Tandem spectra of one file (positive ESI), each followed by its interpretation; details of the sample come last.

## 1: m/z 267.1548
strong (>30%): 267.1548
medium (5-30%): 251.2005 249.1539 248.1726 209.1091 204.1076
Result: Ion formula probably C13H24NaO4+. A better scan would help confirm this. Eluted at 8.4 min.

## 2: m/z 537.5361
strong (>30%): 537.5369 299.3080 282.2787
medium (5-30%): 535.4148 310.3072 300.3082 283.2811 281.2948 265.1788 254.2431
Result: [M+H]+ of C34H68N2O2; a weak lead is N-[2-(hexadecanoylamino)ethyl]hexadecanamide, CCCCCCCCCCCCCCCC(=O)NCCNC(=O)CCCCCCCCCCCCCCC or something close to it. Class: Fatty Acyls. A better scan would help confirm this. Confidence 0.59. Eluted at 8.4 min.
Candidates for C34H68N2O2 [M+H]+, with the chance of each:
  N-[2-(hexadecanoylamino)ethyl]hexadecanamide, CCCCCCCCCCCCCCCC(=O)NCCNC(=O)CCCCCCCCCCCCCCC: 59%
  other: 41%
Peak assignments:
  281.2948 C18H37N2+
  282.2787 C18H36NO+
  537.5369 C34H69N2O2+ (precursor)

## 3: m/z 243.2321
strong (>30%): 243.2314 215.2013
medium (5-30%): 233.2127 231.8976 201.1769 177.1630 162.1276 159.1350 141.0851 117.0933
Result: Ion formula probably C15H31O2+. A better scan would help confirm this. Eluted at 8.0 min.

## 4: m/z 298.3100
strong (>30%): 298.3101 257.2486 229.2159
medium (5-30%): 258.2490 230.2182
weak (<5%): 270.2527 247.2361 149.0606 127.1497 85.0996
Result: Ion formula probably C19H40NO+. Much of the strong signal is not assigned to this ion. Eluted at 8.3 min.

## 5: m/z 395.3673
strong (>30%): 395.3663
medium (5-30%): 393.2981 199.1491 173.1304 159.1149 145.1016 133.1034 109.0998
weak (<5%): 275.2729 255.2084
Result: Ion formula probably C29H47+. A better scan would help confirm this. Eluted at 8.4 min.

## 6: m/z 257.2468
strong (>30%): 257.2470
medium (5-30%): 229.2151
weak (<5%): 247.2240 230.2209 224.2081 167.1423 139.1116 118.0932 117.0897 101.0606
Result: [M+H]+ of C16H32O2; a weak lead is Ethyl myristate, CCCCCCCCCCCCCC(=O)OCC or something close to it. Class: Fatty Acyls. Confidence 0.56. Eluted at 8.2 min.
Candidates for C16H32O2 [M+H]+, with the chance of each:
  Ethyl myristate, CCCCCCCCCCCCCC(=O)OCC: 56%
  Butyl laurate, CCCCCCCCCCCC(=O)OCCCC: 8%
  other: 36%
Peak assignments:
  117.0897 C6H13O2+ loss of C10H20
  139.1116 C9H15O+ loss of C7H18O
  229.2151 C14H29O2+ loss of C2H4
  257.2470 C16H33O2+ (precursor)

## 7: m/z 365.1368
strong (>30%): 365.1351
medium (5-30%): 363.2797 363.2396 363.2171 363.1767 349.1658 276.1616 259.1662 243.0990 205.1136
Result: Ion formula probably C20H22NaO5+. A better scan would help confirm this. Eluted at 8.1 min.

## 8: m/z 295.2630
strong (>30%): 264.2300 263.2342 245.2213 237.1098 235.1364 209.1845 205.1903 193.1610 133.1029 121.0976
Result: Ion formula probably C19H35O2+. Much of the strong signal is not assigned to this ion. Eluted at 8.4 min.

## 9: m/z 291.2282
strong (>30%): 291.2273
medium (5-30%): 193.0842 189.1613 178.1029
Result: Ion formula probably C17H32NaO2+. This ion alone may not settle the call. Eluted at 8.1 min.

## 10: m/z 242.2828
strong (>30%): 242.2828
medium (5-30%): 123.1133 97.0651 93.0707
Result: Ion formula probably C16H36N+. Eluted at 8.1 min.

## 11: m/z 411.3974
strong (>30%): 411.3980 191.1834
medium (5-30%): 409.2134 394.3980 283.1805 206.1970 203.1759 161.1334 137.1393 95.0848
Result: Ion formula probably C30H51+. Much of the strong signal is not assigned to this ion. Eluted at 8.0 min.

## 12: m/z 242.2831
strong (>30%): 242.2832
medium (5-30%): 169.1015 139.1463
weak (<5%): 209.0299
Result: Composition C16H36N+; not identified further. Eluted at 8.3 min.

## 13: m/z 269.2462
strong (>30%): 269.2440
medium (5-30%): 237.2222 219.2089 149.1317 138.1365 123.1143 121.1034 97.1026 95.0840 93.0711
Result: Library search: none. No confident formula. Eluted at 8.2 min.

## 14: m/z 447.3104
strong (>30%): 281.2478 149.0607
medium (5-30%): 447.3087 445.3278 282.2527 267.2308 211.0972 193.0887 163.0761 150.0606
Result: Composition C27H43O5+; not identified further. A better scan would help confirm this. Eluted at 8.4 min.

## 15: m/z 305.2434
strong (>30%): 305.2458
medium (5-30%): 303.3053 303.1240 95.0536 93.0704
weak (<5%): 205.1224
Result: Ion formula probably C18H34NaO2+. This ion alone may not settle the call. Eluted at 8.4 min.

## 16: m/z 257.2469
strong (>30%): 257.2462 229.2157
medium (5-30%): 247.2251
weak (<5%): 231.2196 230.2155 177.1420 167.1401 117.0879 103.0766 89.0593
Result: [M+H]+ of C16H32O2; a weak lead is Ethyl myristate, CCCCCCCCCCCCCC(=O)OCC or something close to it. Class: Fatty Acyls. A better scan would help confirm this. Confidence 0.52. Eluted at 8.3 min.
Candidates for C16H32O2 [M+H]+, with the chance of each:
  Ethyl myristate, CCCCCCCCCCCCCC(=O)OCC: 52%
  Butyl laurate, CCCCCCCCCCCC(=O)OCCCC: 4%
  other: 44%
Peak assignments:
  229.2157 C14H29O2+ loss of C2H4
  257.2462 C16H33O2+ (precursor)

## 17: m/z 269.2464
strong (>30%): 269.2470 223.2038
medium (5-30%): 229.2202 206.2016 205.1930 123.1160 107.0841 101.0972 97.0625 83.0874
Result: A weak lead: FA 15:1 ethyl ester, C17H32O2, [M+H]+. Eluted at 8.1 min.

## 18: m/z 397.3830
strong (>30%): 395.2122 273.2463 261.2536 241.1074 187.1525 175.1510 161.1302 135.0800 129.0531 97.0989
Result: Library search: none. No confident formula. Small ions: 135.0800 C9H11O+. Eluted at 8.3 min.

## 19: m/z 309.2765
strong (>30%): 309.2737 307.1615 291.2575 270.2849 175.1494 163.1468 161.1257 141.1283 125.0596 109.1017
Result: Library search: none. No confident formula. Small ions: 163.1468 C12H19+. Eluted at 8.0 min.

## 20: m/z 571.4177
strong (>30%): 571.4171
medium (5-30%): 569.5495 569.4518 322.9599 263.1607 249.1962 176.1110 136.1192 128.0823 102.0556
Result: Ion formula probably C30H60NaO8+. This ion alone may not settle the call. Eluted at 8.2 min.

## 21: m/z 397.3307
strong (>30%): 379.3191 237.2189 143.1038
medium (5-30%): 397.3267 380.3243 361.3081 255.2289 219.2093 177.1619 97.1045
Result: Ion formula probably C24H45O4+. A better scan would help confirm this. Eluted at 8.1 min.

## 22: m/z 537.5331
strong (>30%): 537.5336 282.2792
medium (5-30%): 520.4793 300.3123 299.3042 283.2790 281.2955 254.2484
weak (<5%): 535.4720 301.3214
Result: [M+H]+ of C34H68N2O2; a weak lead is N-[2-(hexadecanoylamino)ethyl]hexadecanamide, CCCCCCCCCCCCCCCC(=O)NCCNC(=O)CCCCCCCCCCCCCCC or something close to it. A better scan would help confirm this. Confidence 0.70. Eluted at 8.3 min.
Candidates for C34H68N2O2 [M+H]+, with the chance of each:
  N-[2-(hexadecanoylamino)ethyl]hexadecanamide, CCCCCCCCCCCCCCCC(=O)NCCNC(=O)CCCCCCCCCCCCCCC: 70%
  other: 30%
Peak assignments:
  281.2955 C18H37N2+
  282.2792 C18H36NO+
  299.3042 C18H39N2O+
  301.3214 C18H41N2O+
  537.5336 C34H69N2O2+ (precursor)

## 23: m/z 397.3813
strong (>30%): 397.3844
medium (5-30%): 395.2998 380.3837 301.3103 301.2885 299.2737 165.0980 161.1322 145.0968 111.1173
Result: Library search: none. No confident formula. Small ions: 161.1322 C12H17+, 145.0968 C6H13N2O2+. Eluted at 8.3 min.

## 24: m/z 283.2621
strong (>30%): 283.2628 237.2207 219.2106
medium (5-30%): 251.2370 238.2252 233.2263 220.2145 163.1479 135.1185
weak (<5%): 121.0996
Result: A weak lead: FA 17:1 methyl ester, C18H34O2, [M+H]+. A better scan would help confirm this. Confidence 0.54. Eluted at 8.4 min.
Peak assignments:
  219.2106 C16H27+ loss of C2H8O2
  233.2263 C17H29+ loss of CH6O2
  237.2207 C16H29O+ loss of C2H6O
  251.2370 C17H31O+ loss of CH4O
  283.2628 C18H35O2+ (precursor)

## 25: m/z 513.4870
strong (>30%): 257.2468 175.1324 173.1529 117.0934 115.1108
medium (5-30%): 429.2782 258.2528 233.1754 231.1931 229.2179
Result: Ion formula probably C32H65O4+. Confidence 0.86. Eluted at 8.3 min.
Peak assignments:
  115.1108 C7H15O+
  173.1529 C10H21O2+
  175.1324 C9H19O3+
  257.2468 C16H33O2+

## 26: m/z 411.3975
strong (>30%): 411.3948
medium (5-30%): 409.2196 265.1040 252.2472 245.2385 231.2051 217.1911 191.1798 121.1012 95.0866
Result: Ion formula probably C30H51+. Eluted at 8.1 min.

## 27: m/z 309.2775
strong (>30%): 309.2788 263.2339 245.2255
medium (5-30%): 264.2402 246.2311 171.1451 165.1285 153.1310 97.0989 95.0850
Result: Composition C20H37O2+; not identified further. A better scan would help confirm this. Much of the strong signal is not assigned to this ion. Eluted at 8.5 min.

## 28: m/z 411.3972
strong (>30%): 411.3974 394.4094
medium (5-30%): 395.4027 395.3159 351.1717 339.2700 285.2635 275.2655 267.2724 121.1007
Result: Ion formula probably C30H51+. Much of the strong signal is not assigned to this ion. Eluted at 8.0 min.

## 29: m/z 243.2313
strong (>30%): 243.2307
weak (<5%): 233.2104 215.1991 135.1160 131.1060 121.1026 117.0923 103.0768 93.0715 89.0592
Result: Ion C15H31O2+, likely [M+H]+ of C15H30O2; structure open. Eluted at 8.0 min.

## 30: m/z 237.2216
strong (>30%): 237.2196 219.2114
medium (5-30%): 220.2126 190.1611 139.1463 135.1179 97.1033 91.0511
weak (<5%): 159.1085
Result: Composition C16H29O+; not identified further. A better scan would help confirm this. Eluted at 8.4 min.

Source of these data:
Source: Homo sapiens
Instrument: maXis
Preparation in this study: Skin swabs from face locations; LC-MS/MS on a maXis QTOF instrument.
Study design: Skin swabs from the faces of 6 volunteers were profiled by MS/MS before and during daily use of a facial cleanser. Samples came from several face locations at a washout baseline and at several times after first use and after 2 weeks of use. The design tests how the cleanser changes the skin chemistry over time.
This injection: treatment: Colgate facial cleanser; material: facial skin swab; time: day 1, 8 hours after first use
Study: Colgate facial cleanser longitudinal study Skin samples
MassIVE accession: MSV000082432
